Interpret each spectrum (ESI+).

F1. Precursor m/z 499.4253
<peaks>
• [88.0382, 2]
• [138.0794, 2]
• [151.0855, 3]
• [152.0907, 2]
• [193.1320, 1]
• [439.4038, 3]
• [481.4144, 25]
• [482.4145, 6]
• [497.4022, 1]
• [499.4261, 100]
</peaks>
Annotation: Precursor loses H2O to 481.4144, C2H4O2 to 439.4038. Tentative formulas, best first: C32H55N2O2+ (score 0.87, explains 37%). Top candidate: [M+H]+ of C32H54N2O2. Under C32H55N2O2+: fragment formulas: 481.4144 C32H53N2O+, 439.4038 C30H51N2+, 193.1320 C11H17N2O+, 151.0855 C8H11N2O+, 88.0382 C3H6NO2+. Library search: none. RT = 439 s

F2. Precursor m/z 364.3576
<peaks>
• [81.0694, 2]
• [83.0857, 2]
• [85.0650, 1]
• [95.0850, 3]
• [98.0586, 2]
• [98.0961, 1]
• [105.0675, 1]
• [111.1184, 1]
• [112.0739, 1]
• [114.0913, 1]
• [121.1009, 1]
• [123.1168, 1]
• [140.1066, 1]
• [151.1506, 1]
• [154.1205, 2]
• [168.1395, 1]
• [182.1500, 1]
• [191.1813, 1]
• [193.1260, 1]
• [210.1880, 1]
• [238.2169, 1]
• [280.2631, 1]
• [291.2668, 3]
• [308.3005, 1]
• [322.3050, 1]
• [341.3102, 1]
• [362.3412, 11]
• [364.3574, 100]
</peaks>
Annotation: Best ion formula, uncertain: C24H46NO+. RT = 442 s

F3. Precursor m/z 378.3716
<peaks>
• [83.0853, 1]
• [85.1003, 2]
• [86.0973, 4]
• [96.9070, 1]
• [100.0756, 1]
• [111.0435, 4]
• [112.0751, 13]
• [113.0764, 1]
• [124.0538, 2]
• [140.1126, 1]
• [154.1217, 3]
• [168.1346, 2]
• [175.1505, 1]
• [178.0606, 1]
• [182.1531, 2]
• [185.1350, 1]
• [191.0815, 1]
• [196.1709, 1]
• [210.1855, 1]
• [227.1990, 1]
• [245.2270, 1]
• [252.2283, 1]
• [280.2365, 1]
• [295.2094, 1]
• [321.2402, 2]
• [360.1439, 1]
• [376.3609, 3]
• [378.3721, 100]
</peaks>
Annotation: By mass alone: 112.0751 C6H10NO+, 111.0435 C6H7O2+, 100.0756 C5H10NO+, 85.1003 C6H13+, 83.0853 C6H11+. No formula scored well. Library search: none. RT = 482 s

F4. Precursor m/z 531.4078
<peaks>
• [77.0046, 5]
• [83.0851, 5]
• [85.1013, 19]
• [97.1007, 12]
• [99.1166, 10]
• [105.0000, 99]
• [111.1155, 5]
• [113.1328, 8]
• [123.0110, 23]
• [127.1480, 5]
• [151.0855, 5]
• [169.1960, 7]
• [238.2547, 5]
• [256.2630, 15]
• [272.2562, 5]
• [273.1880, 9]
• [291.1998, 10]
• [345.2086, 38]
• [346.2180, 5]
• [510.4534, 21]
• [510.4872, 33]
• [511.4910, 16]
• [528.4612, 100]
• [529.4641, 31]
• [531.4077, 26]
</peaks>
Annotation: The ion is C30H59O5S+. RT = 479 s

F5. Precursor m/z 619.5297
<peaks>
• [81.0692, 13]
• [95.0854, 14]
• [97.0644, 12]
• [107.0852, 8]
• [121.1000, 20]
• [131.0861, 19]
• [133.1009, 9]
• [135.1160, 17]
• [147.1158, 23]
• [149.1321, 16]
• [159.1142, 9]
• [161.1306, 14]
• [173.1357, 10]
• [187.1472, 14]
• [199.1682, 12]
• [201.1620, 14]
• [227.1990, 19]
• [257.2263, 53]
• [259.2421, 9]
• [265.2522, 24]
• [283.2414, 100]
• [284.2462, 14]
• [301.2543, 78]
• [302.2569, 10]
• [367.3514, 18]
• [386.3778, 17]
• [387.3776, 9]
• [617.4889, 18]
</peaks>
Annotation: By mass alone: 149.1321 C11H17+, 147.1158 C11H15+, 135.1160 C10H15+, 133.1009 C10H13+, 107.0852 C8H11+, 97.0644 C6H9O+, 95.0854 C7H11+, 81.0692 C6H9+. No formula scored well. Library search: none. RT = 465 s

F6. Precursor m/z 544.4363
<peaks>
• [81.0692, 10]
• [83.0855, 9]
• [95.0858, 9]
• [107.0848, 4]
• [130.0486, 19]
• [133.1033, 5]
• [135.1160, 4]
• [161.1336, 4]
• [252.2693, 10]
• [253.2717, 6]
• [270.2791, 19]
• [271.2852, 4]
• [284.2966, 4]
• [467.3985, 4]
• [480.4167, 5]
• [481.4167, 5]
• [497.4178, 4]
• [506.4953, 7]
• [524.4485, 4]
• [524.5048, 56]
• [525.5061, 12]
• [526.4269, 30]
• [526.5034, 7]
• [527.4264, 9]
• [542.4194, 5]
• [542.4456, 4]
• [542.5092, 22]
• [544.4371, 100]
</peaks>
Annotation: Best ion formula, uncertain: C34H58NO4+. This scan alone may not settle the call. RT = 472 s

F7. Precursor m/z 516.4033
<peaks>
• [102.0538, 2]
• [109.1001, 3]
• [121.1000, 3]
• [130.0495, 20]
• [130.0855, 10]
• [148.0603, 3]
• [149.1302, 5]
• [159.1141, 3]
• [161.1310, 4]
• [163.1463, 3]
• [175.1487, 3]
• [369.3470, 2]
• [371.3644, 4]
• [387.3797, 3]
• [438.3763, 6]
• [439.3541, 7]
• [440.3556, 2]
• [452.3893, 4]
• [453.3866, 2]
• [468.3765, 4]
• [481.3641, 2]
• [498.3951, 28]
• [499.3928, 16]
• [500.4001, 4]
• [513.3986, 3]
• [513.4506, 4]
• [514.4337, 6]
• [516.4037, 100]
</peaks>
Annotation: Best ion formula, uncertain: C32H54NO4+. RT = 445 s

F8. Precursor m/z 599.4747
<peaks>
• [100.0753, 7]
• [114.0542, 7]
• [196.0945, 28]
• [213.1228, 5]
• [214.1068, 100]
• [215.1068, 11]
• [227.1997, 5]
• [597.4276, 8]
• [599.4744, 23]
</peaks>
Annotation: By mass alone: 114.0542 C5H8NO2+, 100.0753 C5H10NO+. No formula scored well. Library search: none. RT = 445 s

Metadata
Species: Homo sapiens
Acquired on: maXis
Study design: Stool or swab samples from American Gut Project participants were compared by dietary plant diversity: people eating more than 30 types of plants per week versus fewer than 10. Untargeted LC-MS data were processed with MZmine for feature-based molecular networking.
Sample: method: maXis QTOF LC-MS; treatment: diet with more than 30 types of plants
Dataset: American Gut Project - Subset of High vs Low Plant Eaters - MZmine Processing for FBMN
